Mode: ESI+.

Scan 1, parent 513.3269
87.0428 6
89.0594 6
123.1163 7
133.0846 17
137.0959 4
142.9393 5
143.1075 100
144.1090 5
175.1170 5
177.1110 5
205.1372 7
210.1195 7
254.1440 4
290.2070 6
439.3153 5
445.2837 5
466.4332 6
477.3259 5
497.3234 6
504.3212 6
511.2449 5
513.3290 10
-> Ion formula probably C24H49O11+. Retention 4.4 min.

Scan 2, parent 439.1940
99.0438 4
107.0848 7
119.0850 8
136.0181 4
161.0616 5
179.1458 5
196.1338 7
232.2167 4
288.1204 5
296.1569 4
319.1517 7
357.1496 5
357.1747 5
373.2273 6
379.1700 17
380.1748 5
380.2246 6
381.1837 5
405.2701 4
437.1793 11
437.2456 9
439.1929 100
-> Ion formula probably C20H32NaO9+. Retention 4.4 min.

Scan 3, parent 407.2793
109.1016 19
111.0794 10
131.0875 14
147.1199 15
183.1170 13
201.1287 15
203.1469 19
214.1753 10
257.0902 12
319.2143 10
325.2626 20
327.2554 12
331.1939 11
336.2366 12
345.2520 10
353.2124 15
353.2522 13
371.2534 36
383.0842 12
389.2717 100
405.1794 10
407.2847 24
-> Ion formula probably C24H39O5+. Retention 4.4 min.

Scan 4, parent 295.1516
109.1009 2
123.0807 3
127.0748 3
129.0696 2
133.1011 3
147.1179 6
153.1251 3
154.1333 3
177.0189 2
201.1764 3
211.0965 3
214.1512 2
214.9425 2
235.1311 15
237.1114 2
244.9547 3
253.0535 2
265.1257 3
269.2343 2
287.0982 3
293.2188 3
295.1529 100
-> Ion formula probably C14H24NaO5+. Retention 4.4 min.

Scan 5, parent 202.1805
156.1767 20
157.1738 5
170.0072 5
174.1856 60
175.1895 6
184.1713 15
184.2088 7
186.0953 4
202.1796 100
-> Likely formula C11H23NO2 ([M+H]+, ion C11H24NO2+). This scan alone may not settle the call. Confidence 0.79. Retention 4.4 min.
Ranked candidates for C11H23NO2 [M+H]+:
11-aminoundecanoicacid, NCCCCCCCCCCC(=O)O 0.25
not listed 0.75
Peak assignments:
m/z 174.1856 C10H24NO+ loss of CO
m/z 202.1796 C11H24NO2+ (precursor)

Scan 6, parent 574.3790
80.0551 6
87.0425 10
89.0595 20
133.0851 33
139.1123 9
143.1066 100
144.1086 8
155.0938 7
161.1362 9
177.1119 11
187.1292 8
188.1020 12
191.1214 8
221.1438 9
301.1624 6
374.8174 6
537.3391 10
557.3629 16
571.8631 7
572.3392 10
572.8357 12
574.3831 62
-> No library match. Formula: undetermined. Fragments with one fitting formula: 143.1066 C8H15O2+, 139.1123 C9H15O+, 89.0595 C4H9O2+. Possible markers: 89.0595 (polyethylene glycol unit). Retention 4.4 min.

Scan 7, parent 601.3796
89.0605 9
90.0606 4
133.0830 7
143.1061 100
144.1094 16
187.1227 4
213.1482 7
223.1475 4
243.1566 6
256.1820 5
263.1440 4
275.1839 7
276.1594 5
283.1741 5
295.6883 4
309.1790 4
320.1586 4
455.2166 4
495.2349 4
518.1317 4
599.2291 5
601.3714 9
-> Ion formula probably C28H57O13+. Confidence 0.73. Retention 4.5 min.
Peak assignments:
m/z 89.0605 C4H9O2+
m/z 143.1061 C8H15O2+
m/z 213.1482 C12H21O3+
m/z 223.1475 C17H19+
m/z 275.1839 C14H27O5+
m/z 283.1741 C12H27O7+
m/z 601.3714 C28H57O13+ (precursor)

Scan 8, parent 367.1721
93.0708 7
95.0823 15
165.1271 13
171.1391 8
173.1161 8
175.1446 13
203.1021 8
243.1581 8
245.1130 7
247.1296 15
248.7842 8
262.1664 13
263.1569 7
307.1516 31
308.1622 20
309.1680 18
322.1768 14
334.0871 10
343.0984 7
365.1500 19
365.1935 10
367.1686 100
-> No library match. Formula: undetermined. Precursor loses C2H4O2 to 307.1516. Retention 4.5 min.

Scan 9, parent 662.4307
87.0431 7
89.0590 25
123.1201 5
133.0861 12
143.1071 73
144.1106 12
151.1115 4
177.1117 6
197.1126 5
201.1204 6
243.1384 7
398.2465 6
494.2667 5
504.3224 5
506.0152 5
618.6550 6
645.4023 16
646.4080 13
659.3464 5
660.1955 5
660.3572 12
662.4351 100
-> Ion formula probably C30H64NO14+. Confidence 0.58. Retention 4.5 min.
Peak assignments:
m/z 87.0431 C4H7O2+
m/z 89.0590 C4H9O2+
m/z 143.1071 C8H15O2+
m/z 151.1115 C10H15O+
m/z 243.1384 C16H19O2+
m/z 645.4023 C30H61O14+ loss of NH3
m/z 662.4351 C30H64NO14+ (precursor)

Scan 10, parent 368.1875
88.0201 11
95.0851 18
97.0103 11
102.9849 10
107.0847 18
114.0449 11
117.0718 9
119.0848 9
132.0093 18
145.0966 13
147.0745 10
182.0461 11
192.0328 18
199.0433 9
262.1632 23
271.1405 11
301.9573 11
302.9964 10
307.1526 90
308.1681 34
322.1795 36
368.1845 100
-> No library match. Formula: undetermined. Fragments with one fitting formula: 145.0966 C6H13N2O2+, 119.0848 C9H11+, 107.0847 C8H11+, 95.0851 C7H11+. Retention 4.5 min.

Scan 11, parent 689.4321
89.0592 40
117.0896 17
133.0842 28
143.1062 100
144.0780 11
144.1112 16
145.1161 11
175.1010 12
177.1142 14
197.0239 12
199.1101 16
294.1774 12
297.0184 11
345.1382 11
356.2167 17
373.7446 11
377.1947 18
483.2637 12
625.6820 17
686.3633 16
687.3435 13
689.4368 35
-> Ion formula probably C32H65O15+. This ion alone may not settle the call. Retention 4.5 min.

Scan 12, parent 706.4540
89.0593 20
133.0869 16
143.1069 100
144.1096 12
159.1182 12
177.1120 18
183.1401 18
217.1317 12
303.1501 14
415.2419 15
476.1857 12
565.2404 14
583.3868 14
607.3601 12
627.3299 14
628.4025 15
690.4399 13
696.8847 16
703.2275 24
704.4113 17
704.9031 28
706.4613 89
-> Ion formula probably C32H68NO15+. This scan alone may not settle the call. Retention 4.5 min.

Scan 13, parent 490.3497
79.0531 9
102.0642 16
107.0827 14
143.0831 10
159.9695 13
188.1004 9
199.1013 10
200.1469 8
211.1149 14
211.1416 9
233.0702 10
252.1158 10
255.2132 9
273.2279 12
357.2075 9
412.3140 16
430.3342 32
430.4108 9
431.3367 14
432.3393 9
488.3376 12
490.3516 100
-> Ion formula probably C29H48NO5+. This scan alone may not settle the call. Retention 4.5 min.

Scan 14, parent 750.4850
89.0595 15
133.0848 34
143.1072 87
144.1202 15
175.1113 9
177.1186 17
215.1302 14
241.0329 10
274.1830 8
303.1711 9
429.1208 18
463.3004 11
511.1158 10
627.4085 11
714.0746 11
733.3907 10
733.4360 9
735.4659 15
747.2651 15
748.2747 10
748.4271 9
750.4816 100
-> Ion formula probably C34H72NO16+. This scan alone may not settle the call. Confidence 0.67. Retention 4.5 min.
Ranked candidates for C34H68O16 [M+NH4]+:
CCCCCC(=O)OCCOCCOCCOCCOCCOCCOCCOCCOCCOCCOCCOCCOCCOCCO (in silico) 0.13
not listed 0.87
Peak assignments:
m/z 89.0595 C4H9O2+
m/z 143.1072 C8H15O2+
m/z 175.1113 C12H15O+
m/z 215.1302 C14H17NO+•
m/z 241.0329 C10H9O7+
m/z 750.4816 C34H72NO16+ (precursor)

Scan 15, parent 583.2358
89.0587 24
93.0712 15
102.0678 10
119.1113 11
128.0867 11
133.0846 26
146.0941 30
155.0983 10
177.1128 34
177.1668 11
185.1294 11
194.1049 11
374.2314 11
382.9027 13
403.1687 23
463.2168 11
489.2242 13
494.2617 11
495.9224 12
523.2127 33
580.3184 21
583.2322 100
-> Ion formula probably C26H40NaO13+. This scan alone may not settle the call. Retention 4.6 min.

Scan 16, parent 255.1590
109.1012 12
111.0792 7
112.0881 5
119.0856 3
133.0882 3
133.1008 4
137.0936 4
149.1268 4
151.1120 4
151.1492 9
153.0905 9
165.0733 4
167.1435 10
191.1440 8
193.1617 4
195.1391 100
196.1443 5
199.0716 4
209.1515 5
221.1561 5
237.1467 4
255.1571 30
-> Ion formula probably C14H23O4+. This scan alone may not settle the call. Retention 4.6 min.

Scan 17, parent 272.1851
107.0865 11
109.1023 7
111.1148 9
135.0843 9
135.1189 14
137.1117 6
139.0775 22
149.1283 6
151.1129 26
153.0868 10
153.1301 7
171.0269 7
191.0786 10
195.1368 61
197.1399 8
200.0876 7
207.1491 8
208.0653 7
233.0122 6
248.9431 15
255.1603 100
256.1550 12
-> Ion formula probably C14H26NO4+. Retention 4.6 min.

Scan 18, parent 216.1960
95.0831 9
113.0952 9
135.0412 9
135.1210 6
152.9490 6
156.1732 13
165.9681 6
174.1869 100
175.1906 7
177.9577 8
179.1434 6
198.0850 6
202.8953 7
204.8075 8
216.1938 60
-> Ion formula C12H26NO2+; adduct and structure open. This scan alone may not settle the call. Retention 4.6 min.

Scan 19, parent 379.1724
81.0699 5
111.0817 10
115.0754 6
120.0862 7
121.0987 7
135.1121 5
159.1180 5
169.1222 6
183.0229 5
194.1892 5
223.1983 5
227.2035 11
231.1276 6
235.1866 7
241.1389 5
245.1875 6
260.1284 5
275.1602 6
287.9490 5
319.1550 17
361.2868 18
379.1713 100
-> Ion formula C18H28NaO7+; adduct and structure open. This scan alone may not settle the call. Retention 4.6 min.

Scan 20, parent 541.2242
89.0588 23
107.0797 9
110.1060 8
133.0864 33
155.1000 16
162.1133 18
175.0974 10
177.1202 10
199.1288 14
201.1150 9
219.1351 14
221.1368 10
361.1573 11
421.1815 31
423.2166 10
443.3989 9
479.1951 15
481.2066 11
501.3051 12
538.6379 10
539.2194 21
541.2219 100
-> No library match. Formula: undetermined. Fragments with one fitting formula: 89.0588 C4H9O2+. Possible markers: 89.0588 (polyethylene glycol unit). Retention 4.6 min.

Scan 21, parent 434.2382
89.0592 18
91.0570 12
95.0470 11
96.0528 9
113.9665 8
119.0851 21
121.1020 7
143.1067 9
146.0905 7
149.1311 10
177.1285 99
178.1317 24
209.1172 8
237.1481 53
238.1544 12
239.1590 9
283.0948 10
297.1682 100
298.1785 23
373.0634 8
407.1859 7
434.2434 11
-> Ion formula probably C20H36NO9+. Confidence 0.77. Retention 4.6 min.
Peak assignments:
m/z 89.0592 C4H9O2+
m/z 119.0851 C9H11+
m/z 143.1067 C8H15O2+
m/z 209.1172 C12H17O3+
m/z 237.1481 C14H21O3+ loss of C6H15NO6
m/z 297.1682 C16H25O5+ loss of C4H11NO4
m/z 298.1785 C19H24NO2+ loss of CH12O7

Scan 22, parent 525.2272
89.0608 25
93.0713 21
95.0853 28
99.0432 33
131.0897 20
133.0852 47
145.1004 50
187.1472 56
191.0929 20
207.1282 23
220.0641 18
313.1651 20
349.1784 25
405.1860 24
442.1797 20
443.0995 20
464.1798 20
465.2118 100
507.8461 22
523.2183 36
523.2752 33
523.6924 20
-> Ion formula probably C24H38NaO11+. This scan alone may not settle the call. Retention 4.7 min.

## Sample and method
Organism or sample type: Homo sapiens
MS platform: maXis impact HD
Method: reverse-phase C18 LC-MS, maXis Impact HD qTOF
Extract: 90% ethanol-water
Material: stool (fecal swab)
Dataset: American Gut Phase 1 - Metabolomics
